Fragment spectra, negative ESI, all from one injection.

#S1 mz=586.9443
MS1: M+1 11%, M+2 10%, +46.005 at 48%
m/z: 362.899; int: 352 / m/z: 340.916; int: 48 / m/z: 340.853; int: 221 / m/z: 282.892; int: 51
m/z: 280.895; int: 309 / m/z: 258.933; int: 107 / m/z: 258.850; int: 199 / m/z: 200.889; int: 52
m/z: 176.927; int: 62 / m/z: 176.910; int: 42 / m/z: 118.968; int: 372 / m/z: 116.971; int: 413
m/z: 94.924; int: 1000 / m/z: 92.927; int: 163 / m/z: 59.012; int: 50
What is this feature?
Reads as inorganic or metal-containing ion. RT = 0.3 min Energy setting: 32.5.

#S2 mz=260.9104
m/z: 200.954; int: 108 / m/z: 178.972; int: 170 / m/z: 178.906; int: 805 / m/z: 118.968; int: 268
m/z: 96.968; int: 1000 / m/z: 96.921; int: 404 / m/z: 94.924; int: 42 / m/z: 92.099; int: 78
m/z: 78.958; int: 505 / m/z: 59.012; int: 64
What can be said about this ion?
Reads as inorganic or metal-containing ion. The spectrum may be mixed. RT = 0.3 min Energy setting: 32.5.

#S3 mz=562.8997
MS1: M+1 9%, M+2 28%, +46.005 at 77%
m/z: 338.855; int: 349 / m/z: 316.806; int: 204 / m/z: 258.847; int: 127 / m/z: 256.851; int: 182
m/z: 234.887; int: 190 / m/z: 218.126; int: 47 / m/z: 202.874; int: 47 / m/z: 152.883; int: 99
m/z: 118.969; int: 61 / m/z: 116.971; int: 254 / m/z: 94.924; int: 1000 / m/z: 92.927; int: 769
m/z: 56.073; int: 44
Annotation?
Reads as inorganic or metal-containing ion. RT = 0.3 min Energy setting: 32.5.

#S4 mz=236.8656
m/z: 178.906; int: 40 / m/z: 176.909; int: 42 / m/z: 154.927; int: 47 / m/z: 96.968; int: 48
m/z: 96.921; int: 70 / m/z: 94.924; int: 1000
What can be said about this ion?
Reads as inorganic or metal-containing ion. RT = 0.3 min Energy setting: 32.5.

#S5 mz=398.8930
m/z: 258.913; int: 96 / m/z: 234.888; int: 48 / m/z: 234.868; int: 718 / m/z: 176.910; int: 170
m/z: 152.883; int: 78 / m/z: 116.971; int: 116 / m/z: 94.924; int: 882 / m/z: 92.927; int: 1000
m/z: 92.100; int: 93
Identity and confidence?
Reads as inorganic or metal-containing ion. The spectrum may be mixed. RT = 0.3 min Energy setting: 32.5.

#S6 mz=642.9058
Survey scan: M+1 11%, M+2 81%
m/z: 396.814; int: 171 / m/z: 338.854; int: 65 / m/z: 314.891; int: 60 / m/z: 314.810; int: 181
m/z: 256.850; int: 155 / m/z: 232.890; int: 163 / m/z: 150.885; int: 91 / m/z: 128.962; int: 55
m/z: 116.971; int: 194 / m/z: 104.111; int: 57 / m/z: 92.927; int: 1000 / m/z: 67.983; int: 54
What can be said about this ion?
Reads as inorganic or metal-containing ion. RT = 0.3 min Energy setting: 32.5.

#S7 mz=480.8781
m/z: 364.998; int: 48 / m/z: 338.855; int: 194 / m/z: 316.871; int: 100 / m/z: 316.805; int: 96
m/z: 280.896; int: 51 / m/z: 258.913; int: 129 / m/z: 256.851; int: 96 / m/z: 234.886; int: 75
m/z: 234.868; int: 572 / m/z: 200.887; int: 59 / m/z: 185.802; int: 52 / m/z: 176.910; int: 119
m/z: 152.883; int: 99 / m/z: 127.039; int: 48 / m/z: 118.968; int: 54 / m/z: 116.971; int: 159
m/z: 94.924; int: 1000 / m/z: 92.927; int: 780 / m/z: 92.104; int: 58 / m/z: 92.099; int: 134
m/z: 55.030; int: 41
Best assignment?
Reads as inorganic or metal-containing ion. The spectrum may be mixed. RT = 0.3 min Energy setting: 32.5.

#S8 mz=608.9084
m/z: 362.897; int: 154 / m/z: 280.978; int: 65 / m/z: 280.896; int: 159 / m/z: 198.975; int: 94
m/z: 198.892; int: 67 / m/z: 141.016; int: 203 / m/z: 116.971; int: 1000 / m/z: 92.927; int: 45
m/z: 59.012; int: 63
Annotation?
Reads as inorganic or metal-containing ion. The spectrum may be mixed. RT = 0.3 min Energy setting: 32.5.

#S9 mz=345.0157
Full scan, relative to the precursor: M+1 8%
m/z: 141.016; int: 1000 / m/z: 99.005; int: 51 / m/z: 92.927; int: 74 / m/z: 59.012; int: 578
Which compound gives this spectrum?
Reads as salt cluster ion (C8H13O9Na4-). A better scan would help confirm this. RT = 0.3 min Energy setting: 32.5.

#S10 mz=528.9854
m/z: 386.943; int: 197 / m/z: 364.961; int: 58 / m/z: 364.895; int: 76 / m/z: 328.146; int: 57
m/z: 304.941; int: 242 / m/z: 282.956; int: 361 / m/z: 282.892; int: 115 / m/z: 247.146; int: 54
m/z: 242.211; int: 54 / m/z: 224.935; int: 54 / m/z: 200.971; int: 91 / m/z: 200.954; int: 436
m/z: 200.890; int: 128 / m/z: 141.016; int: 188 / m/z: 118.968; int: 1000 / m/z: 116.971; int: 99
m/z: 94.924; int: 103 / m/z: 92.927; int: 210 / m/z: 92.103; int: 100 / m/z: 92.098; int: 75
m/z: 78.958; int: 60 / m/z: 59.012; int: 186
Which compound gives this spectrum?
Reads as inorganic or metal-containing ion. The spectrum may be mixed. RT = 0.4 min Energy setting: 32.5.

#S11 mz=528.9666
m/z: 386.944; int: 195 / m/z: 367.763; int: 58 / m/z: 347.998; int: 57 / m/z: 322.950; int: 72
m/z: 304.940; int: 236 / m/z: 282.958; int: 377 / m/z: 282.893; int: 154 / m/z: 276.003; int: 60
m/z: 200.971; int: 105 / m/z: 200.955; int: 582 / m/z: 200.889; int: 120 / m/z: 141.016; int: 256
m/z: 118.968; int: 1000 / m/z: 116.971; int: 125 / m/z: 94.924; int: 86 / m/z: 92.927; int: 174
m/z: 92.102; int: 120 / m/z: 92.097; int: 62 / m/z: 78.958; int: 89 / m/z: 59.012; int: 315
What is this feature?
Reads as inorganic or metal-containing ion. The spectrum may be mixed. RT = 0.4 min Energy setting: 32.5.

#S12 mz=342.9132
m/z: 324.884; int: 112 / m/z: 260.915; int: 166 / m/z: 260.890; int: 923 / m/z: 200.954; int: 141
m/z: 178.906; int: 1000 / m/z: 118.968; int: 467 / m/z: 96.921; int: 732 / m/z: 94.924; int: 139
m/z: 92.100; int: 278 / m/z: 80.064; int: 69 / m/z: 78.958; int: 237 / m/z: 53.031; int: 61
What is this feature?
Reads as inorganic or metal-containing ion. RT = 0.4 min Energy setting: 32.5.

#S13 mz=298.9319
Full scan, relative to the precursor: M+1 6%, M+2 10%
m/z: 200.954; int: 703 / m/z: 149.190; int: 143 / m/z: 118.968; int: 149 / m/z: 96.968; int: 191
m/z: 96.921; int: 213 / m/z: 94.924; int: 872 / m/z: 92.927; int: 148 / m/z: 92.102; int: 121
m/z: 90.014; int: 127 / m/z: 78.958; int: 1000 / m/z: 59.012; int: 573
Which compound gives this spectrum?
Reads as inorganic or metal-containing ion. RT = 0.4 min Energy setting: 32.5.

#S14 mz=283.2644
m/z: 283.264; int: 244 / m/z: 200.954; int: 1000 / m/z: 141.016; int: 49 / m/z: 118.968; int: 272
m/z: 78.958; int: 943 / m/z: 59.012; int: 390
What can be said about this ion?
C18H35O2-; most likely C18H36O2 as [M-H]-. No structure assigned. Some main peaks are unassigned, so the spectrum may be mixed. The spectrum may be mixed. RT = 0.4 min Energy setting: 32.5.

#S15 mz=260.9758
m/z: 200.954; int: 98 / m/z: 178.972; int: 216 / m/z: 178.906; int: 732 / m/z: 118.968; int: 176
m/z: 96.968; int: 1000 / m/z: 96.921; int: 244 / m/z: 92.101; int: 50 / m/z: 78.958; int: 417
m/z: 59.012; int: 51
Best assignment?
Reads as inorganic or metal-containing ion. The spectrum may be mixed. RT = 0.4 min Energy setting: 32.5.

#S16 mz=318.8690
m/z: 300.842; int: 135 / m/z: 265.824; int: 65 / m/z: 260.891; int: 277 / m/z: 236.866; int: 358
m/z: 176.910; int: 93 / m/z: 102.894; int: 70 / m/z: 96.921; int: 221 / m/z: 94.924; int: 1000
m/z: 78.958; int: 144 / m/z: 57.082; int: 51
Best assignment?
Reads as inorganic or metal-containing ion. The spectrum may be mixed. RT = 0.4 min Energy setting: 32.5.

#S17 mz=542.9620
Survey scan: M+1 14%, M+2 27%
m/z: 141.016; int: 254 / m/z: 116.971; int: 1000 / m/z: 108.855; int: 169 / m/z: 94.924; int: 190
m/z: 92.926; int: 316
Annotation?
Reads as inorganic or metal-containing ion. RT = 0.4 min Energy setting: 32.5.

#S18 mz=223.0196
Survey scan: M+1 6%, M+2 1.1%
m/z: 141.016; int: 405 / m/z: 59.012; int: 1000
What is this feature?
Reads as salt cluster ion (C6H9O6Na2-). RT = 0.4 min Energy setting: 32.5.

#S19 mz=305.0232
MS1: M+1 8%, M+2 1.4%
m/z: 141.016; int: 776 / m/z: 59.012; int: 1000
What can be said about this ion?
Reads as salt cluster ion (C8H12O8Na3-). RT = 0.4 min Energy setting: 32.5.

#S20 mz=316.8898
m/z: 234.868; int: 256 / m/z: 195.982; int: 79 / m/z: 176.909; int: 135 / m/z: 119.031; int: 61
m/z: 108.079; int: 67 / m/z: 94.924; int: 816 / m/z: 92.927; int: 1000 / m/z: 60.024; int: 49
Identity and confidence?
Reads as inorganic or metal-containing ion. The spectrum may be mixed. RT = 0.4 min Energy setting: 32.5.

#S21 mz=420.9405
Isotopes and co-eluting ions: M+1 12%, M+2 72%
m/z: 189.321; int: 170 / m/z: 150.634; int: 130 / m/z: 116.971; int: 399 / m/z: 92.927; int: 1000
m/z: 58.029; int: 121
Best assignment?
Reads as inorganic or metal-containing ion. RT = 0.4 min Energy setting: 32.5.

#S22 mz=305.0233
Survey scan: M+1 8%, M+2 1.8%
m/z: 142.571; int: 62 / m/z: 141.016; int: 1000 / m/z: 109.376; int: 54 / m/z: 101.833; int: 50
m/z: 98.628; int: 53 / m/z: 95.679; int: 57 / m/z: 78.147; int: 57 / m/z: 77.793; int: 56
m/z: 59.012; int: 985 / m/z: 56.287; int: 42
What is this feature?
Reads as salt cluster ion (C8H12O8Na3-). RT = 0.5 min Energy setting: 32.5.

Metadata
Organism: Homo sapiens
Acquired on: Thermo Q Exactive Orbitrap
Strain: A375
Extract: methanol
Material: melanoma cells
Method: negative ion mode, C18 reversed phase
Sample: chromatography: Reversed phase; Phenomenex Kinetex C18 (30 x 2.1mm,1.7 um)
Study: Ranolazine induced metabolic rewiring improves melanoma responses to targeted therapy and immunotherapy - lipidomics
